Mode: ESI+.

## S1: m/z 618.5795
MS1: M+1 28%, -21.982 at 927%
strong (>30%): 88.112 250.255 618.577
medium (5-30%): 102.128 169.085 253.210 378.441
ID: Ion formula C38H77NNaO3+; adduct and structure open. This ion alone may not settle the call. Observed at 17.7 min. Energy setting: 30.

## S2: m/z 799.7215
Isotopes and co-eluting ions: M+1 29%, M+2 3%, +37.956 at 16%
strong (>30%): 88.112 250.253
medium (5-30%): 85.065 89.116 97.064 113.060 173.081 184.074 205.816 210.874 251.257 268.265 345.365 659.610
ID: Fragments with one fitting formula: 173.081 C8H13O4+, 113.060 C6H9O2+, 88.112 C5H14N+, 85.065 C5H9O+. Observed at 17.7 min. Energy setting: 30.

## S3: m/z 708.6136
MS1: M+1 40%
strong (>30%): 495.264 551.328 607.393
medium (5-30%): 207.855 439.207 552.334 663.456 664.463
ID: Best ion formula, uncertain: C43H82NO6+. The call may need more than this one scan. Much of the strong signal is not assigned to this ion. Observed at 17.7 min. Energy setting: 30.

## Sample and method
Mass spectrometer: Thermo Orbitrap ID-X Tribrid
Run details: run type: pooled QC; method: positive mode lipidomics, C18; chromatography: Reversed phase; Thermo Accucore Vanquish C18+ UHPLC (100 x 2.1mm, 1.5um); material: Worms
Data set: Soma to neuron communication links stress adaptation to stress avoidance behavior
